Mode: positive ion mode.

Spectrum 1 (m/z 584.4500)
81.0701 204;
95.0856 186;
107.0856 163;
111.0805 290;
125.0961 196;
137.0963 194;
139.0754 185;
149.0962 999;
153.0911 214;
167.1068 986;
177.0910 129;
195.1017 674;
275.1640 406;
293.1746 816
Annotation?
Ion formula probably C33H62NO7+. Retention time: 373 s.
Peak formulas, by exact mass: m/z 293.1746 C17H25O4+; m/z 275.1640 C17H23O3+; m/z 195.1017 C11H15O3+; m/z 177.0910 C11H13O2+; m/z 167.1068 C10H15O2+; m/z 153.0911 C9H13O2+; m/z 149.0962 C10H13O+; m/z 139.0754 C8H11O2+; m/z 137.0963 C9H13O+; m/z 111.0805 C7H11O+; m/z 107.0856 C8H11+; m/z 95.0856 C7H11+; m/z 81.0701 C6H9+

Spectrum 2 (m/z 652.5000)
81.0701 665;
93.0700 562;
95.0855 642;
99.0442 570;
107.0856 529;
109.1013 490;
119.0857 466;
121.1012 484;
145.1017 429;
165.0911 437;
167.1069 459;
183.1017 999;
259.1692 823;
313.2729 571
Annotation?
By mass alone: 145.1017 C11H13+, 119.0857 C9H11+, 109.1013 C8H13+, 107.0856 C8H11+, 99.0442 C5H7O2+, 95.0855 C7H11+, 93.0700 C7H9+, 81.0701 C6H9+. Candidate ion formulas, none certain: C34H70NO10+, score 0.34. Retention time: 370 s.

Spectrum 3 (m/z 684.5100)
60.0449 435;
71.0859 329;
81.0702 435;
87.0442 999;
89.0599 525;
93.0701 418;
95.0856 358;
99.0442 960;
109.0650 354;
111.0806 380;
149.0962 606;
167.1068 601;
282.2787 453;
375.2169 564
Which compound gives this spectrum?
By mass alone: 111.0806 C7H11O+, 109.0650 C7H9O+, 95.0856 C7H11+, 93.0701 C7H9+, 89.0599 C4H9O2+, 87.0442 C4H7O2+, 81.0702 C6H9+, 71.0859 C5H11+, 60.0449 C2H6NO+. Commonly read as 89.0599 (polyethylene glycol unit), though other structures fit. Retention time: 369 s.

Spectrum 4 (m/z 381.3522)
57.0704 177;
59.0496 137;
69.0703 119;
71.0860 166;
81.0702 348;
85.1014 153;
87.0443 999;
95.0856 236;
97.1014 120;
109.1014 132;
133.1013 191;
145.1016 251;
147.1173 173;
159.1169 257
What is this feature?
Likely formula C28H48O2 ([M+H-2H2O]+, ion C28H45+). Class: Steroids and steroid derivatives. A better scan would help confirm this. Retention time: 369 s.
Peak formulas, by exact mass: m/z 159.1169 C12H15+; m/z 147.1173 C11H15+; m/z 145.1016 C11H13+; m/z 109.1014 C8H13+; m/z 97.1014 C7H13+; m/z 95.0856 C7H11+; m/z 85.1014 C6H13+; m/z 81.0702 C6H9+; m/z 71.0860 C5H11+; m/z 69.0703 C5H9+; m/z 57.0704 C4H9+

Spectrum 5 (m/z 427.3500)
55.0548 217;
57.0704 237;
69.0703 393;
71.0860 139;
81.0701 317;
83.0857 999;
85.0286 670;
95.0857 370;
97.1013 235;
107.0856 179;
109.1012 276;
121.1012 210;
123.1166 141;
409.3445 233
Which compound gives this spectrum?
By mass alone: 123.1166 C9H15+, 109.1012 C8H13+, 107.0856 C8H11+, 97.1013 C7H13+, 95.0857 C7H11+, 85.0286 C4H5O2+, 83.0857 C6H11+, 81.0701 C6H9+, 71.0860 C5H11+, 69.0703 C5H9+, 57.0704 C4H9+, 55.0548 C4H7+. Retention time: 375 s.

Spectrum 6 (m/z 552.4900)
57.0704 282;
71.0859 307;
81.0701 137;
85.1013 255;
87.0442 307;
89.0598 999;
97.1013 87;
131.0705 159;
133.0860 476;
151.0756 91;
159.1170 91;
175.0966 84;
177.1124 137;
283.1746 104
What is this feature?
By mass alone: 159.1170 C12H15+, 131.0705 C6H11O3+, 97.1013 C7H13+, 89.0598 C4H9O2+, 87.0442 C4H7O2+, 85.1013 C6H13+, 81.0701 C6H9+, 71.0859 C5H11+, 57.0704 C4H9+. Commonly read as 89.0598 (polyethylene glycol unit), though other structures fit. Retention time: 374 s.

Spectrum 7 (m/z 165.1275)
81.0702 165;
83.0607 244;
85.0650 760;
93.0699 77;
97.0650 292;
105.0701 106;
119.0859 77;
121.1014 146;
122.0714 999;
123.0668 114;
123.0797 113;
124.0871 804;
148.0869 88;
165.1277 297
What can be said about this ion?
Ion formula C11H17O+; adduct and structure open. Retention time: 371 s.

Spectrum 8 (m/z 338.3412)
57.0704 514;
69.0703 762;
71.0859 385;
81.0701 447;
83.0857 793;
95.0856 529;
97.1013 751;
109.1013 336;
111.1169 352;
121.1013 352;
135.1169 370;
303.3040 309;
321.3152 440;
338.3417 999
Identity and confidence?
Likely formula C22H43NO ([M+H]+, ion C22H44NO+). Class: Fatty Acyls. Retention time: 370 s.
Peak formulas, by exact mass: m/z 338.3417 C22H44NO+ (precursor); m/z 321.3152 C22H41O+; m/z 303.3040 C22H39+; m/z 135.1169 C10H15+; m/z 111.1169 C8H15+; m/z 109.1013 C8H13+; m/z 97.1013 C7H13+; m/z 95.0856 C7H11+; m/z 83.0857 C6H11+; m/z 81.0701 C6H9+; m/z 71.0859 C5H11+; m/z 69.0703 C5H9+; m/z 57.0704 C4H9+

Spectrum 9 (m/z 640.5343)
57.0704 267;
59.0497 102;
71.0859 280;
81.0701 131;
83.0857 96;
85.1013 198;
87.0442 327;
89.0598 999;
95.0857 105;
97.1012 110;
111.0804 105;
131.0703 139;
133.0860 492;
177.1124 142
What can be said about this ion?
Tentatively CCCCCCCCCCCCCCCCCCOCCOCCOCCOCCOCCOCCOCCOCCO or a related isomer (C34H70O9, [M+NH4]+). Class: Organooxygen compounds. Retention time: 373 s.
Candidates for C34H70O9 [M+NH4]+, with the chance of each: CCCCCCCCCCCCCCCCCCOCCOCCOCCOCCOCCOCCOCCOCCO, p=0.56; other, p=0.44
Peak formulas, by exact mass: m/z 131.0703 C6H11O3+; m/z 111.0804 C7H11O+; m/z 97.1012 C7H13+; m/z 95.0857 C7H11+; m/z 87.0442 C4H7O2+; m/z 85.1013 C6H13+; m/z 83.0857 C6H11+; m/z 81.0701 C6H9+; m/z 71.0859 C5H11+; m/z 59.0497 C3H7O+; m/z 57.0704 C4H9+

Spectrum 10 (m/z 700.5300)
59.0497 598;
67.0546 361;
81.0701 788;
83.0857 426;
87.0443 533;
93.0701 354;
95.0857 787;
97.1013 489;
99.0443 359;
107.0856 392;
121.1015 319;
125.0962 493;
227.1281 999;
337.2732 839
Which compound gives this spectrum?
By mass alone: 107.0856 C8H11+, 99.0443 C5H7O2+, 97.1013 C7H13+, 95.0857 C7H11+, 93.0701 C7H9+, 87.0443 C4H7O2+, 83.0857 C6H11+, 81.0701 C6H9+, 67.0546 C5H7+, 59.0497 C3H7O+. Candidate ion formulas, none certain: C46H70NO4+, score 0.35; C39H75NO7P+, score 0.15. Retention time: 371 s.

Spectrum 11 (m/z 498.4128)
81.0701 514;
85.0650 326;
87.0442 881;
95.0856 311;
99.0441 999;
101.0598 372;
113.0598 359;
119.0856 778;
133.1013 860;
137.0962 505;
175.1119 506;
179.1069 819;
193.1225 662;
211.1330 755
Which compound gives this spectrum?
By mass alone: 119.0856 C9H11+, 95.0856 C7H11+, 87.0442 C4H7O2+, 85.0650 C5H9O+, 81.0701 C6H9+. Candidate ion formulas, none certain: C29H56NO5+, score 0.46. Retention time: 368 s.

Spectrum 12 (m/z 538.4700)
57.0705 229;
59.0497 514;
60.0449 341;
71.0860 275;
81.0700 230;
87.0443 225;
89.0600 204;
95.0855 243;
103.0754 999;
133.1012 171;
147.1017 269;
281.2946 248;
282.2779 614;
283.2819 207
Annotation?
Ion formula probably C29H64NO7+. A better scan would help confirm this. Retention time: 370 s.
Peak formulas, by exact mass: m/z 282.2779 C18H36NO+; m/z 147.1017 C7H15O3+; m/z 103.0754 C5H11O2+; m/z 95.0855 C7H11+; m/z 87.0443 C4H7O2+; m/z 81.0700 C6H9+; m/z 71.0860 C5H11+; m/z 59.0497 C3H7O+; m/z 57.0705 C4H9+

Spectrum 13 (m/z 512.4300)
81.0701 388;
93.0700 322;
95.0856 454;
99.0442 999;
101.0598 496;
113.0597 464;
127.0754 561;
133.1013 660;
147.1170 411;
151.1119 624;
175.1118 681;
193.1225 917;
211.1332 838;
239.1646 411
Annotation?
Likely formula C30H54O5 ([M+NH4]+, ion C30H58NO5+). Retention time: 373 s.
Peak formulas, by exact mass: m/z 239.1646 C14H23O3+; m/z 211.1332 C12H19O3+; m/z 193.1225 C12H17O2+; m/z 175.1118 C12H15O+; m/z 151.1119 C10H15O+; m/z 147.1170 C11H15+; m/z 127.0754 C7H11O2+; m/z 113.0597 C6H9O2+; m/z 101.0598 C5H9O2+; m/z 99.0442 C5H7O2+; m/z 95.0856 C7H11+; m/z 93.0700 C7H9+; m/z 81.0701 C6H9+

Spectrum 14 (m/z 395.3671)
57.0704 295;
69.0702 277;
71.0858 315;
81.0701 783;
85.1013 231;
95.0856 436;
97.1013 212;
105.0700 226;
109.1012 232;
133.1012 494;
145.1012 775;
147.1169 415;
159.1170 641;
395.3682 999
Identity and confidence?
Likely formula C29H50O2 ([M+H-2H2O]+, ion C29H47+). Class: Steroids and steroid derivatives. Retention time: 375 s.
Peak formulas, by exact mass: m/z 395.3682 C29H47+ (precursor); m/z 159.1170 C12H15+; m/z 147.1169 C11H15+; m/z 145.1012 C11H13+; m/z 109.1012 C8H13+; m/z 105.0700 C8H9+; m/z 97.1013 C7H13+; m/z 95.0856 C7H11+; m/z 85.1013 C6H13+; m/z 81.0701 C6H9+; m/z 71.0858 C5H11+; m/z 69.0702 C5H9+; m/z 57.0704 C4H9+

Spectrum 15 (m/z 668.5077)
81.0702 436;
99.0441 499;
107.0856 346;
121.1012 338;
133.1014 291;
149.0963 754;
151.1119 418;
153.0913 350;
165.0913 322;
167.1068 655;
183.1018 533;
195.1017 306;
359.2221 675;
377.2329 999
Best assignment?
Likely formula C38H66O8 ([M+NH4]+, ion C38H70NO8+). Retention time: 375 s.
Peak formulas, by exact mass: m/z 359.2221 C22H31O4+; m/z 195.1017 C11H15O3+; m/z 183.1018 C10H15O3+; m/z 167.1068 C10H15O2+; m/z 165.0913 C10H13O2+; m/z 153.0913 C9H13O2+; m/z 151.1119 C10H15O+; m/z 149.0963 C10H13O+; m/z 107.0856 C8H11+; m/z 99.0441 C5H7O2+; m/z 81.0702 C6H9+

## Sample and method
Species: Homo sapiens
Instrument: Q Exactive
Study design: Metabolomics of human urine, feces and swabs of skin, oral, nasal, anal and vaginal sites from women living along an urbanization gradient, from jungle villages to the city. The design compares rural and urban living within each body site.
Run details: extract: ethanol-water (9:1); method: C18 positive ESI, Q Exactive; material: vagina; clinical group: healthy
Study: Amerindians UrbanizationGradient
Keywords: feces, urine, skin, urban
Repository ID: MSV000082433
